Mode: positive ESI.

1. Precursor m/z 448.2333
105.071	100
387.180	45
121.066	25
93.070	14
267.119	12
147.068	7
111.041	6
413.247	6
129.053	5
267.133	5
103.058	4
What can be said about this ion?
Low-mass fragments fit 105.071 C8H9+, 93.070 C7H9+. Observed at 324 s.

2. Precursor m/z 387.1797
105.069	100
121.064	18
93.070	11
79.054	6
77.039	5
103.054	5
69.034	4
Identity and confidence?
[M+H]+ of C22H26O6; best candidate, uncertain: Cc1ccc(C2OC3COC(c4ccc(C)cc4)OC3C(C(O)CO)O2)cc1. Observed at 325 s.
Peaks:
- m/z 69.034 C4H5O+
- m/z 77.039 C6H5+
- m/z 79.054 C6H7+
- m/z 93.070 C7H9+
- m/z 103.054 C8H7+
- m/z 105.069 C8H9+
- m/z 121.064 C8H9O+
Possible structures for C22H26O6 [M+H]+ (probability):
- Cc1ccc(C2OC3COC(c4ccc(C)cc4)OC3C(C(O)CO)O2)cc1: 0.50
- Cc1ccc(C2OCC(C3OC(c4ccc(C)cc4)OC3C(O)CO)O2)cc1: 0.05
- Cc1ccc(C2OCC(C(O)C(O)C3COC(c4ccc(C)cc4)O3)O2)cc1: 0.04
- not listed: 0.41

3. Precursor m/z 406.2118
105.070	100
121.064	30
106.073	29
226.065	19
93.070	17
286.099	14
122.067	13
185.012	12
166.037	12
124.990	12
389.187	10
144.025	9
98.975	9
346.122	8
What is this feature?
Low-mass fragments fit 105.070 C8H9+, 93.070 C7H9+. Observed at 325 s.

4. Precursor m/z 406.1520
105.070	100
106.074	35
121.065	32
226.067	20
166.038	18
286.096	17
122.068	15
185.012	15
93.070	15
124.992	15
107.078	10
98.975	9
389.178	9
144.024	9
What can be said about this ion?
Low-mass fragments fit 105.070 C8H9+, 93.070 C7H9+. Observed at 326 s.

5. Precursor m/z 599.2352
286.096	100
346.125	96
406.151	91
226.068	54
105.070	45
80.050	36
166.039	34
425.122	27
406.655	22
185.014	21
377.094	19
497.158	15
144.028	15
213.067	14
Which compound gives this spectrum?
Low-mass fragments fit 105.070 C8H9+, 80.050 C5H6N+. Observed at 326 s.

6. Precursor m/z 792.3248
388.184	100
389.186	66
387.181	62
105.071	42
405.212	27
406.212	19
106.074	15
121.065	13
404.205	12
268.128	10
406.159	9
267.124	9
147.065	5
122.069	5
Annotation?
Low-mass fragments fit 121.065 C8H9O+, 105.071 C8H9+. Observed at 326 s.

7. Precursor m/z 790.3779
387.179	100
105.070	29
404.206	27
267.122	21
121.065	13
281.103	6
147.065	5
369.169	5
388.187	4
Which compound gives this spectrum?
Ion C44H56NO12+, likely [2M+NH4]+ of C22H26O6; structure open. This ion alone may not settle the call. Observed at 327 s.
Peaks:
- m/z 105.070 C8H9+
- m/z 121.065 C8H9O+
- m/z 147.065 C6H11O4+
- m/z 267.122 C14H19O5+
- m/z 281.103 C14H17O6+
- m/z 369.169 C22H25O5+
- m/z 387.179 C22H27O6+
- m/z 404.206 C22H30NO6+

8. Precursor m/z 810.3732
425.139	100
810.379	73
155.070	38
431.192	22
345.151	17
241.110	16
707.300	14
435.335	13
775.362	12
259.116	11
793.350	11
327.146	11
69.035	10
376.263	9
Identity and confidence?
Likely CC(O)CC(=O)OC(C)CC(=O)OC(C)CC(=O)OC(C)CC(=O)OC(C)CC(=O)OC(C)CC(=O)OC(C)CC(=O)OC(C)CC(=O)OC(C)CC(=O)O (C36H56O19, [M+NH4]+). Observed at 328 s.
Peaks:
- m/z 155.070 C8H11O3+
- m/z 241.110 C15H15NO2+•
- m/z 259.116 C12H19O6+
- m/z 376.263 C26H34NO+
- m/z 425.139 C27H21O5+
- m/z 431.192 C20H31O10+
- m/z 435.335 C26H45NO4+•
- m/z 707.300 C31H49NO17+•
- m/z 775.362 C36H57NO17+•
- m/z 793.350 C36H57O19+ loss of NH3
- m/z 810.379 C36H60NO19+ precursor
Possible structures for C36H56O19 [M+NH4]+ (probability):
- CC(O)CC(=O)OC(C)CC(=O)OC(C)CC(=O)OC(C)CC(=O)OC(C)CC(=O)OC(C)CC(=O)OC(C)CC(=O)OC(C)CC(=O)OC(C)CC(=O)O: 0.71
- not listed: 0.29

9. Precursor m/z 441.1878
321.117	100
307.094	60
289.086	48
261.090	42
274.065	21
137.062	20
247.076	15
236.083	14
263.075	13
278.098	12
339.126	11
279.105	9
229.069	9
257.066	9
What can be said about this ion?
Tentative composition C25H29O7+. A better scan would help confirm this. Some main peaks are unassigned, so the spectrum may be mixed. Observed at 328 s.

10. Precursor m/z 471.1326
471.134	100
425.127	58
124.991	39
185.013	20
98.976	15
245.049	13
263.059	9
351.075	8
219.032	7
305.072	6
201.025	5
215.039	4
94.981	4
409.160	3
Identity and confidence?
Formula candidates: C22H23N4O6S+, score 0.10. Mass differences fit CH2O2 to 425.127. Observed at 328 s.

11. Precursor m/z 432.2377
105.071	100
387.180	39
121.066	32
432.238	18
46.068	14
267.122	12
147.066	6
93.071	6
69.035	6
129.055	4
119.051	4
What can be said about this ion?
Tentative composition C24H34NO6+. Observed at 329 s.
Peaks:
- m/z 105.071 C8H9+
- m/z 121.066 C8H9O+
- m/z 129.055 C6H9O3+
- m/z 147.066 C6H11O4+
- m/z 267.122 C14H19O5+ loss of C10H15NO
- m/z 387.180 C22H27O6+ loss of C2H7N
- m/z 432.238 C24H34NO6+ precursor

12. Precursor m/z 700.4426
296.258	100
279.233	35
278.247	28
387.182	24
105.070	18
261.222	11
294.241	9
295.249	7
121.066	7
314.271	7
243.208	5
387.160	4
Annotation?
Formula candidates: C35H67NNaO9S+, score 0.14. Low-mass fragments fit 121.066 C8H9O+, 105.070 C8H9+. Observed at 330 s.

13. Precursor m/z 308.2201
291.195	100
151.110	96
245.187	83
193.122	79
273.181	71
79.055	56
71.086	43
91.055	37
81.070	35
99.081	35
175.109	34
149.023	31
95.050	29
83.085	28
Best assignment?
Tentative composition C18H30NO3+. A better scan would help confirm this. Observed at 331 s.

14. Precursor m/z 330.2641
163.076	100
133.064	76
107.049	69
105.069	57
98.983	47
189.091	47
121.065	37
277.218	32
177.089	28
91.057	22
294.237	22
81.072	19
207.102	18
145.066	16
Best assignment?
Tentative composition C18H36NO4+. Observed at 332 s.
Peaks:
- m/z 105.069 C8H9+
- m/z 107.049 C7H7O+
- m/z 121.065 C8H9O+
- m/z 133.064 C9H9O+ loss of C9H27NO3
- m/z 163.076 C10H11O2+ loss of C8H25NO2

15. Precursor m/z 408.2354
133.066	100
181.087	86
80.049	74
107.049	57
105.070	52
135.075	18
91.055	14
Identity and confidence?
Ion formula C22H34NO6+; adduct and structure open. Observed at 332 s.
Peaks:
- m/z 91.055 C7H7+
- m/z 105.070 C8H9+
- m/z 107.049 C7H7O+
- m/z 181.087 C13H11N+•

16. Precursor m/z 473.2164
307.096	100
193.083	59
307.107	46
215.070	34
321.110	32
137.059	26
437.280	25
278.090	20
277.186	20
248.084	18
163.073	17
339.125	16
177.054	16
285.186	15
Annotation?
Tentative composition C26H33O8+. A better scan would help confirm this. Some main peaks are unassigned, so the spectrum may be mixed. Observed at 333 s.

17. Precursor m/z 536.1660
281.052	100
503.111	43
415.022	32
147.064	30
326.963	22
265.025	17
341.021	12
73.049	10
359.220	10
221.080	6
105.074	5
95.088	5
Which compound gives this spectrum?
Reads as siloxane background ion. Observed at 333 s.

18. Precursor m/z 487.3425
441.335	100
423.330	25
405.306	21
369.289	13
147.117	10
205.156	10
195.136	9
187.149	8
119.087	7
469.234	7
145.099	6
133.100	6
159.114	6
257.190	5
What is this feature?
Tentative composition C30H47O5+. A better scan would help confirm this. Observed at 334 s.
Peaks:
- m/z 147.117 C11H15+
- m/z 187.149 C14H19+
- m/z 257.190 C18H25O+
- m/z 441.335 C29H45O3+ loss of CH2O2
Possible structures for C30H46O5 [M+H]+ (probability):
- CC1CCC2(C(=O)O)CCC3(C)C(=CC(=O)C4C5(C)CC(O)C(O)C(C)(C)C5CCC43C)C2C1C: 0.07
- Quinovic acid, CC1CCC2(C(=O)O)CCC3(C(=O)O)C(=CCC4C5(C)CCC(O)C(C)(C)C5CCC43C)C2C1C: 0.04
- not listed: 0.89

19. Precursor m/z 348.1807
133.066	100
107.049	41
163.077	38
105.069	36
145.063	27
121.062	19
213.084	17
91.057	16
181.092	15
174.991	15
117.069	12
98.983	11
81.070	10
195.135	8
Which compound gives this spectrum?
Ion C19H26NO5+, likely [M+NH4]+ of C19H22O5; structure open. A better scan would help confirm this. Observed at 334 s.
Peaks:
- m/z 81.070 C6H9+
- m/z 105.069 C8H9+
- m/z 107.049 C7H7O+
- m/z 117.069 C9H9+
- m/z 133.066 C9H9O+
Possible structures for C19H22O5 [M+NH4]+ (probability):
- OCC(O)COc1ccc(Cc2ccc(OCC3CO3)cc2)cc1: 0.19
- not listed: 0.81

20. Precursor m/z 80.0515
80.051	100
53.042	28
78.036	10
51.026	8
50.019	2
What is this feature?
Ion formula C5H6N+; adduct and structure open. Observed at 335 s.

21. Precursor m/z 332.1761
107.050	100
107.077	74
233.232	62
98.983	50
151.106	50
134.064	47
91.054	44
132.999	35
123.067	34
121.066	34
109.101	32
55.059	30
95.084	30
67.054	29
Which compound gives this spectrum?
Low-mass fragments fit 109.101 C8H13+, 107.050 C7H7O+, 91.054 C7H7+, 67.054 C5H7+. Possible markers: 91.054 (benzyl or tropylium). Observed at 336 s.

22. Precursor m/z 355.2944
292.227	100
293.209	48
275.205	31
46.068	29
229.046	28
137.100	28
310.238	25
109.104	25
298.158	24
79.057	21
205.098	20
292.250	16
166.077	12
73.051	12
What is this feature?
Tentative composition C20H39N2O3+. Some main peaks are unassigned, so the spectrum may be mixed. Observed at 336 s.

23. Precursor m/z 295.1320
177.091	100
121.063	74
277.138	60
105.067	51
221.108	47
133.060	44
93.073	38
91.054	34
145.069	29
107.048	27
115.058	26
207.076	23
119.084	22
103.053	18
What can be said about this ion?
Low-mass fragments fit 103.053 C8H7+, 91.054 C7H7+. Possible markers: 91.054 (benzyl or tropylium). Observed at 337 s.

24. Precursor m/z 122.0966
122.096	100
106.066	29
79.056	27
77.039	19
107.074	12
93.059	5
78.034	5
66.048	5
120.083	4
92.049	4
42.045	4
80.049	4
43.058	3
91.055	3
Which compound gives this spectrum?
Ion formula C8H12N+; adduct and structure open. A better scan would help confirm this. Observed at 338 s.

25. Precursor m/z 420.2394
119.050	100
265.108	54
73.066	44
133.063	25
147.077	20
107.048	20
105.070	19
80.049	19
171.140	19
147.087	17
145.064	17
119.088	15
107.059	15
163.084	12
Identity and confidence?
Tentative composition C23H34NO6+. A better scan would help confirm this. Observed at 338 s.
Peaks:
- m/z 105.070 C8H9+
- m/z 119.050 C8H7O+
- m/z 145.064 C10H9O+
- m/z 265.108 C14H17O5+ loss of C9H17NO

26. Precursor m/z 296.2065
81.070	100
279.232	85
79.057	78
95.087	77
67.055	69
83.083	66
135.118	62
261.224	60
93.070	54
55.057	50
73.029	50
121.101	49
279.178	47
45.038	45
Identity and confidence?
Low-mass fragments fit 93.070 C7H9+, 81.070 C6H9+, 73.029 C3H5O2+, 67.055 C5H7+. Observed at 339 s.

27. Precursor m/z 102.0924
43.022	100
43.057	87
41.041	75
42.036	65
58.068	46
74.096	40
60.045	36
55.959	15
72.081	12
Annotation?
Ion formula C5H12NO+; adduct and structure open. Some main peaks are unassigned, so the spectrum may be mixed. Observed at 340 s.

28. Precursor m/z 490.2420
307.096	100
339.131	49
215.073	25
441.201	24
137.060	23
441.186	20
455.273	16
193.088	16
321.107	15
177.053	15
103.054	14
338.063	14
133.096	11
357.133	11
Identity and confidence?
Ion formula C26H36NO8+; adduct and structure open. A better scan would help confirm this. Observed at 340 s.

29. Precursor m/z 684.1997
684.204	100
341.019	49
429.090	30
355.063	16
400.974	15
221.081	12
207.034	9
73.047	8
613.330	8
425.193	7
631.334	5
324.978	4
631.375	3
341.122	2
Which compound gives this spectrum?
Reads as siloxane background ion. Observed at 341 s.

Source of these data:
Source given for the study: unidentified soil organisms
Mass spectrometer: TripleTOF 5600
Material: soil
Method: positive mode, TripleTOF 5600
Study: Nitrogen deposition soil samples
Repository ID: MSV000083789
